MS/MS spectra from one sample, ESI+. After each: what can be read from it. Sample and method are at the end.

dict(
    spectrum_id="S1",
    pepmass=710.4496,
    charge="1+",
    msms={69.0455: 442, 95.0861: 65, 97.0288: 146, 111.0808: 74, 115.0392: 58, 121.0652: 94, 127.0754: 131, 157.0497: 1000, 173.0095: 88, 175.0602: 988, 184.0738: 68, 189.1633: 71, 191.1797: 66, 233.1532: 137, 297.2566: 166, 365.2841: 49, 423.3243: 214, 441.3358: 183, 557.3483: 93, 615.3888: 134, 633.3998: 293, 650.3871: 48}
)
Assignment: Low-mass fragments fit 127.0754 C7H11O2+, 121.0652 C8H9O+, 115.0392 C5H7O3+, 111.0808 C7H11O+, 97.0288 C5H5O2+, 95.0861 C7H11+. No formula scored well. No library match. RT 8.0 min.

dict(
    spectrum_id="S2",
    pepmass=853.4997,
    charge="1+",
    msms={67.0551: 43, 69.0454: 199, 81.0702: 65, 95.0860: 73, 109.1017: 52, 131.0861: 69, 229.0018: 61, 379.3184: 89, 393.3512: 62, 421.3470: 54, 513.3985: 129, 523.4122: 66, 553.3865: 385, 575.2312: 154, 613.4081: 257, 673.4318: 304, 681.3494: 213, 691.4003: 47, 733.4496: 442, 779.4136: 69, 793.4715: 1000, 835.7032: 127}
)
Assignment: Low-mass fragments fit 131.0861 C10H11+, 109.1017 C8H13+, 95.0860 C7H11+, 81.0702 C6H9+, 69.0454 C3H5N2+. No formula scored well. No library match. RT 8.0 min.

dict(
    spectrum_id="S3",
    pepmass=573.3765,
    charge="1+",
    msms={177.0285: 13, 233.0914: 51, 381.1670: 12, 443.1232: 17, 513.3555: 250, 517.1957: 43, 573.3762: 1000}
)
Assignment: Tentative composition C32H54NaO7+. RT 8.1 min.
Peaks:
  513.3555 = C30H50NaO5+ (C2H4O2 lost)
  573.3762 = precursor

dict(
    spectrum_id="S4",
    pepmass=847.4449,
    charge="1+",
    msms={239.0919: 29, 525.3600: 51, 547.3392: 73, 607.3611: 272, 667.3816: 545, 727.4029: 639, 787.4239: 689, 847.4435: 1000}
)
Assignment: Precursor loses C2H4O2 to 787.4239, C6H12O6 to 667.3816. No formula scored well. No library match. RT 8.1 min.

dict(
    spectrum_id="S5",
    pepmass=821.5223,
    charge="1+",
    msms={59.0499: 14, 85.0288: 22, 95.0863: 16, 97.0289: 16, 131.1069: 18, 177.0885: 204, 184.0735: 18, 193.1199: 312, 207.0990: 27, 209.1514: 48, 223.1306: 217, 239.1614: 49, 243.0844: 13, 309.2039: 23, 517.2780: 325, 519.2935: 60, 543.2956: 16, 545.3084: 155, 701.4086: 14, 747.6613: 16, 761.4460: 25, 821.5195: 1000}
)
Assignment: Low-mass fragments fit 131.1069 C7H15O2+, 85.0288 C4H5O2+. No formula scored well. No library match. RT 8.1 min.

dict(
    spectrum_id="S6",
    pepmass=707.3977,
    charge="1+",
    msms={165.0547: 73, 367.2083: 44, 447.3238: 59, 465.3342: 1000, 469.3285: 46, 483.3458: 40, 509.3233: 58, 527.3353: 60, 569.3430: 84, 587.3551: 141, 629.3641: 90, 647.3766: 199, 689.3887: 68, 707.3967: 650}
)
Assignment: Likely formula C36H60O12 ([M+Na]+, ion C36H60NaO12+). A better scan would help confirm this. RT 8.1 min.
Peaks:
  165.0547 = C9H9O3+
  447.3238 = C29H44NaO2+
  465.3342 = C29H46NaO3+
  483.3458 = C29H48NaO4+
  527.3353 = C30H48NaO6+
  689.3887 = C36H58NaO11+ (H2O lost)
  707.3967 = precursor

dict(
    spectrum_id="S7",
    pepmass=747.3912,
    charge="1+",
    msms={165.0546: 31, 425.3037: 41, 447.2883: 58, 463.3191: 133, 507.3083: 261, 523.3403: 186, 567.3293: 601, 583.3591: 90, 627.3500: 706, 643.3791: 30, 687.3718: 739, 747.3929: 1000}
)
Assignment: Tentative composition C38H60NaO13+. A better scan would help confirm this. RT 8.1 min.

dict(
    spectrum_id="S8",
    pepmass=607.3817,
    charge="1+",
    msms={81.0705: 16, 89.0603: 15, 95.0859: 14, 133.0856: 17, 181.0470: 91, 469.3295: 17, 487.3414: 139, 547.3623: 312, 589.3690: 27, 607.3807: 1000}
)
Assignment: Precursor loses C2H4O2 to 547.3623. Low-mass fragments fit 81.0705 C6H9+. No formula scored well. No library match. RT 8.2 min.

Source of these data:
Sample origin: Betula papyrifera
Acquired on: Orbitrap Fusion
Material: leaf
Setting: botanical garden, adult live plants
Study: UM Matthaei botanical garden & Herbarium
